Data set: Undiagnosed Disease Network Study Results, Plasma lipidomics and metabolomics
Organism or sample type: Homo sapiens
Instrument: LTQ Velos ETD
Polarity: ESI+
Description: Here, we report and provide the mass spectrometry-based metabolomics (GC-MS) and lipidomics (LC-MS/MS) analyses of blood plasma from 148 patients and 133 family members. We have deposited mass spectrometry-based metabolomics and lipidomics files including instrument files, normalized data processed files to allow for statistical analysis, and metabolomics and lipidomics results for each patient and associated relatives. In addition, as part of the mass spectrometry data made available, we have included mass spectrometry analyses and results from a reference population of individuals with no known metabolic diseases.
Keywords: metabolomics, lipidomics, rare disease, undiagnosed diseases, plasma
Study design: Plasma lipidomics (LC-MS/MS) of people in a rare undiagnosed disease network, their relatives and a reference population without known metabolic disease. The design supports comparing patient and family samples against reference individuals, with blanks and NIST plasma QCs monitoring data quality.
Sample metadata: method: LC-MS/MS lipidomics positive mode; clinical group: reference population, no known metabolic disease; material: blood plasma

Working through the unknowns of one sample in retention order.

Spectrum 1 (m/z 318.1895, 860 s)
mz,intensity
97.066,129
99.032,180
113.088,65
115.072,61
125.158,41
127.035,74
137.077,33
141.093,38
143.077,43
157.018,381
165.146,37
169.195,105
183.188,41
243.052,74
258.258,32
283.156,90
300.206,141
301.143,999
The ion is C15H28NO6+. A better scan would help confirm this. Some main peaks are unassigned, so the spectrum may be mixed.

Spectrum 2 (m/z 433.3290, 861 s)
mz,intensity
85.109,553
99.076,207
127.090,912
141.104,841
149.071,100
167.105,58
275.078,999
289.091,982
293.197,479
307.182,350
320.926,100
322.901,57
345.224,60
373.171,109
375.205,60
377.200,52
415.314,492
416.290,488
Best ion formula, uncertain: C27H45O4+. Some main peaks are unassigned, so the spectrum may be mixed.

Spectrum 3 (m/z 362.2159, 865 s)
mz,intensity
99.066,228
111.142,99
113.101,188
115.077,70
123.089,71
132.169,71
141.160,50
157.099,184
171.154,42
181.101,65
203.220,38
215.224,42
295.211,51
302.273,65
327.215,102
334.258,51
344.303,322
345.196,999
The ion is C17H32NO7+. A better scan would help confirm this.

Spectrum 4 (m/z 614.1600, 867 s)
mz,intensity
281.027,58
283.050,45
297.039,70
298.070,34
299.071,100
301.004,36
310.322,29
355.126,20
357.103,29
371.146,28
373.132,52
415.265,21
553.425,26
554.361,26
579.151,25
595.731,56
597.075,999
Likely siloxane background ion. A better scan would help confirm this. Confidence 0.93.

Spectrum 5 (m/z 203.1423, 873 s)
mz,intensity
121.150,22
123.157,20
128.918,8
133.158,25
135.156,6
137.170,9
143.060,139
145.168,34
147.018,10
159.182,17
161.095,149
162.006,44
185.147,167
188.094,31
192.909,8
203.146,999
Precursor loses C3H6 to 161.095. No confident formula. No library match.

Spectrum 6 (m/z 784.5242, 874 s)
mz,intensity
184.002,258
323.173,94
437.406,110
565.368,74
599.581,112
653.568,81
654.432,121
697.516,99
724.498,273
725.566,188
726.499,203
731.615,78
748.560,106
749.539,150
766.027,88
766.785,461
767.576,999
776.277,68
Best ion formula, uncertain: C46H75NO7P+. A better scan would help confirm this.

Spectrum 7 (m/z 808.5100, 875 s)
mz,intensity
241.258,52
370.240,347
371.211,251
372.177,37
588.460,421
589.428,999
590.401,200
Best ion formula, uncertain: C48H69N3NaO6+. What was isolated is the M+2 isotope of that ion. Confidence 0.55.

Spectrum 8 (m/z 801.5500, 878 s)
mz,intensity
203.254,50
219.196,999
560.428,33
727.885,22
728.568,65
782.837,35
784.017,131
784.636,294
Best ion formula, uncertain: C48H73N4O6+. A better scan would help confirm this.
